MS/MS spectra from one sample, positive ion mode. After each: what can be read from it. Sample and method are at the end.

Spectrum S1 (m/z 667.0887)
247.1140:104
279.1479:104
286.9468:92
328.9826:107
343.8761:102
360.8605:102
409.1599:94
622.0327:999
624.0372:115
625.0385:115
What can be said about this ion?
Mass differences fit C3H6 to 625.0385, C2H7N to 622.0327. It comes off at 61 s.

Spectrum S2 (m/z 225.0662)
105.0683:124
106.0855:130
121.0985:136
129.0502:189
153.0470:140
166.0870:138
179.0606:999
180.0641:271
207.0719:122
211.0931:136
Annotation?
[M+H]+ of C13H8N2O2; best candidate, uncertain: phenazine-1-carboxylic acid, O=C(O)c1cccc2nc3ccccc3nc12. Some main peaks are unassigned, so the spectrum may be mixed. It comes off at 254 s.

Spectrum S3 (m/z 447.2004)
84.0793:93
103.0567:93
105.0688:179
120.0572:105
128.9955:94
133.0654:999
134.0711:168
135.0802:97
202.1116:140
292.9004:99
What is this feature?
Best ion formula, uncertain: C24H31O8+. Estimated probability 0.85. It comes off at 313 s.
Assigned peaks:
- m/z 105.0688 C8H9+
- m/z 133.0654 C9H9O+
- m/z 135.0802 C9H11O+

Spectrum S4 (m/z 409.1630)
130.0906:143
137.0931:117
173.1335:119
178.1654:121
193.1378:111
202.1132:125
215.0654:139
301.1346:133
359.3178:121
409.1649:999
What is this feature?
Best ion formula, uncertain: C22H26NaO6+. This scan alone may not settle the call. It comes off at 329 s.

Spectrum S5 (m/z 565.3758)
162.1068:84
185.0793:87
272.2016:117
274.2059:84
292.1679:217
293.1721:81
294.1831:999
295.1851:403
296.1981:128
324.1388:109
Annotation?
Best ion formula, uncertain: C36H50N2NaO2+. This ion alone may not settle the call. Estimated probability 0.81. It comes off at 373 s.
Assigned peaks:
- m/z 272.2016 C18H26NO+
- m/z 296.1981 C18H27NNaO+
- m/z 324.1388 C21H19NNaO+

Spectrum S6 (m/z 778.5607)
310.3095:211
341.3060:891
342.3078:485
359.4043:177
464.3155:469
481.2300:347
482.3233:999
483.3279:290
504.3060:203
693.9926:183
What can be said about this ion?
Best ion formula, uncertain: C41H81NO10P+. Estimated probability 0.57. It comes off at 441 s.
Assigned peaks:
- m/z 310.3095 C20H40NO+
- m/z 341.3060 C21H41O3+
- m/z 464.3155 C23H47NO6P+
- m/z 482.3233 C23H49NO7P+

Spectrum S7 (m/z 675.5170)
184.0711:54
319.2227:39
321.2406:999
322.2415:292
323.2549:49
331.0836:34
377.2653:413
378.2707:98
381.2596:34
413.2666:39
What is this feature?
Best ion formula, uncertain: C39H72NaO7+. Estimated probability 0.50. It comes off at 476 s.
Assigned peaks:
- m/z 323.2549 C18H36NaO3+
- m/z 377.2653 C21H38NaO4+

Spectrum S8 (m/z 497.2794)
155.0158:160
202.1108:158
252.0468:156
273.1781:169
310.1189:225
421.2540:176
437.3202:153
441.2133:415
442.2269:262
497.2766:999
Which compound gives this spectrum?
Best ion formula, uncertain: C28H43NaO4P+. This ion alone may not settle the call. It comes off at 491 s.

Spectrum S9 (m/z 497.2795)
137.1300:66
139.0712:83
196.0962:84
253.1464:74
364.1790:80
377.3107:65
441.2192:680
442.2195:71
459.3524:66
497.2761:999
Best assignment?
Ion C28H43NaO4P+, likely [M+Na]+ of C28H43O4P; structure open. This ion alone may not settle the call. Estimated probability 0.72. It comes off at 497 s.
Assigned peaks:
- m/z 441.2192 C24H35NaO4P+
- m/z 497.2761 C28H43NaO4P+ (precursor)

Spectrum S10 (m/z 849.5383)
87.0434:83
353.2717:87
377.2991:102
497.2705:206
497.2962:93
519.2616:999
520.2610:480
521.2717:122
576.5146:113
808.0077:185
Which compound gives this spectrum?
Best ion formula, uncertain: C44H79N2NaO10P+. This ion alone may not settle the call. Estimated probability 0.69. It comes off at 503 s.
Assigned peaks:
- m/z 87.0434 C4H7O2+
- m/z 520.2610 C22H44NNaO9P+

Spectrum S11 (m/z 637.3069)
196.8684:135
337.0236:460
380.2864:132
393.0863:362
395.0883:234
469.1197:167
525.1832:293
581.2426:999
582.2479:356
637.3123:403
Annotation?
Best ion formula, uncertain: C33H51O8P2+. Estimated probability 0.58. It comes off at 518 s.
Assigned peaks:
- m/z 393.0863 C15H23O8P2+
- m/z 469.1197 C21H27O8P2+
- m/z 525.1832 C25H35O8P2+
- m/z 581.2426 C29H43O8P2+
- m/z 637.3123 C33H51O8P2+ (precursor)
Structure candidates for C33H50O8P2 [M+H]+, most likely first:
- CC(C)(C)c1ccc(OP2(=O)OCC3(CO2)COP(=O)(Oc2ccc(C(C)(C)C)cc2C(C)(C)C)OC3)c(C(C)(C)C)c1 (0.47)
- other (0.53)

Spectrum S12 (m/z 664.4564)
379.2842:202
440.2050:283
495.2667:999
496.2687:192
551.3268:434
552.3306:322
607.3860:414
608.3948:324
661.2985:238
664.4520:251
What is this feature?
Best ion formula, uncertain: C42H64O4P+. The selected precursor is its M+1 isotope peak. Estimated probability 0.89. It comes off at 520 s.

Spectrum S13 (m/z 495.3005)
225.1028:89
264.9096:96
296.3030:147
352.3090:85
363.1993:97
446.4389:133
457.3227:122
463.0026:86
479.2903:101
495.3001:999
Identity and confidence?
Composition C29H45NaO3P+; not identified further. This ion alone may not settle the call. It comes off at 586 s.

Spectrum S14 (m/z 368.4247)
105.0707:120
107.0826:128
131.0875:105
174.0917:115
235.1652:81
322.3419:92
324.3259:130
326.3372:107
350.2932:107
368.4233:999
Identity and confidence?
Best ion formula, uncertain: C25H54N+. This scan alone may not settle the call. It comes off at 602 s.

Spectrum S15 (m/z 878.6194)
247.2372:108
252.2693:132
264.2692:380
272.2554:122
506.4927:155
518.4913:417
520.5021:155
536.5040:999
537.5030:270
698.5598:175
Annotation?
A weak lead: Hex2Cer 34:1;O3, C46H87NO14, [M+H]+. Estimated probability 0.82. It comes off at 604 s.
Assigned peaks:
- m/z 252.2693 C17H34N+
- m/z 264.2692 C18H34N+
- m/z 506.4927 C33H64NO2+
- m/z 518.4913 C34H64NO2+
- m/z 536.5040 C34H66NO3+
- m/z 698.5598 C40H76NO8+

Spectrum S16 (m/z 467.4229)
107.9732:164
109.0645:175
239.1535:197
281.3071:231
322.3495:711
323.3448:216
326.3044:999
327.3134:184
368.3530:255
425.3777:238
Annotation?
Mass differences fit C3H6 to 425.3777. Tentative formulas, best first: C28H55N2O3+, score 0.14. It comes off at 616 s.

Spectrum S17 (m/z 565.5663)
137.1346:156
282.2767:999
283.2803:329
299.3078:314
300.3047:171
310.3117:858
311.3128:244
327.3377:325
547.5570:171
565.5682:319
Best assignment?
Best ion formula, uncertain: C36H73N2O2+. It comes off at 627 s.

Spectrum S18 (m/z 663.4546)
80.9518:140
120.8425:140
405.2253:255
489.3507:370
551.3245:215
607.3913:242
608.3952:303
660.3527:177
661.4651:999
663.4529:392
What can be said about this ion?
Best ion formula, uncertain: C42H64O4P+. Some main peaks are unassigned, so the spectrum may be mixed. It comes off at 634 s.

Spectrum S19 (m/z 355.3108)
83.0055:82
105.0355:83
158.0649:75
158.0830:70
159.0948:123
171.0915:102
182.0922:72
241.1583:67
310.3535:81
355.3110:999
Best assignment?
Best ion formula, uncertain: C24H39N2+. This scan alone may not settle the call. It comes off at 642 s.

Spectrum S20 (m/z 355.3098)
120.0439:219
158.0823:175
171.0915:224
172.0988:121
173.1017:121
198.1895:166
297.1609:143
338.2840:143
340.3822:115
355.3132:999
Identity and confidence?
Best ion formula, uncertain: C24H39N2+. This scan alone may not settle the call. It comes off at 646 s.

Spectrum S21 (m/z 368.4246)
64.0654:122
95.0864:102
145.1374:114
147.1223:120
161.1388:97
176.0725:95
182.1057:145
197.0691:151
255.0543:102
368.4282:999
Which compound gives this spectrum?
Best ion formula, uncertain: C25H54N+. This scan alone may not settle the call. It comes off at 694 s.

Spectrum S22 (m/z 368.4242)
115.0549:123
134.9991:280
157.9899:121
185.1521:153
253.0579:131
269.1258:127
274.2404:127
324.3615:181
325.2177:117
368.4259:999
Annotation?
Best ion formula, uncertain: C25H54N+. This scan alone may not settle the call. It comes off at 695 s.

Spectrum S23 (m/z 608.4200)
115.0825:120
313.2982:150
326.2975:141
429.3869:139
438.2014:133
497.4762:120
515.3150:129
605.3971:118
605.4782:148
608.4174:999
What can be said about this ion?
Best ion formula, uncertain: C38H55N3NaO2+. This ion alone may not settle the call. It comes off at 702 s.

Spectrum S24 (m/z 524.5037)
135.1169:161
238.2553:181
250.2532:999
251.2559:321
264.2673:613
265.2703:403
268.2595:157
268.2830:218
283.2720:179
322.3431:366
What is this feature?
A weak lead: Cer 33:1;O2, C33H65NO3, [M+H]+. Some main peaks are unassigned, so the spectrum may be mixed. It comes off at 715 s.

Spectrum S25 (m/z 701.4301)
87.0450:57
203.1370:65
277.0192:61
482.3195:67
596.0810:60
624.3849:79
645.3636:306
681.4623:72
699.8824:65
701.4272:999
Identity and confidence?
Mass differences fit C4H8 to 645.3636. Low-mass fragments fit 87.0450 C4H7O2+. It comes off at 739 s.

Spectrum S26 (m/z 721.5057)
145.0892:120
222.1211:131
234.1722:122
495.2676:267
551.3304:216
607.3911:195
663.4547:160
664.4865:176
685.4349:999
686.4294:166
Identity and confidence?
Best ion formula, uncertain: C44H70N2O4P+. This ion alone may not settle the call. It comes off at 773 s.

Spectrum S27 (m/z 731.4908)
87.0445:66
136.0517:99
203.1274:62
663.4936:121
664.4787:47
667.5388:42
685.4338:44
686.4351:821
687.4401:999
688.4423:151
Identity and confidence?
Mass differences fit C2H7N to 686.4351. Low-mass fragments fit 87.0445 C4H7O2+. It comes off at 778 s.

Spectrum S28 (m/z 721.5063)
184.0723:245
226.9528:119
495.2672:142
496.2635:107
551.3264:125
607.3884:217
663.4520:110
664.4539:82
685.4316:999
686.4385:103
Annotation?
Best ion formula, uncertain: C38H74O10P+. This scan alone may not settle the call. Some main peaks are unassigned, so the spectrum may be mixed. It comes off at 790 s.

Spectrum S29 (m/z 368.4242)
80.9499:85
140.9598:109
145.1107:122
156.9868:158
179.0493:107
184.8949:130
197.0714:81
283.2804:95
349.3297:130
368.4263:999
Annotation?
Best ion formula, uncertain: C25H54N+. This scan alone may not settle the call. It comes off at 790 s.

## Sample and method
Study organism: Homo sapiens
Mass spectrometer: maXis
Preparation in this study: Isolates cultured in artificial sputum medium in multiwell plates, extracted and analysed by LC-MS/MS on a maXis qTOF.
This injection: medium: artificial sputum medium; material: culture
Data set: CF Strains ASM Media
Tags: Cystic Fibrosis, isolates, pathogen
Accession: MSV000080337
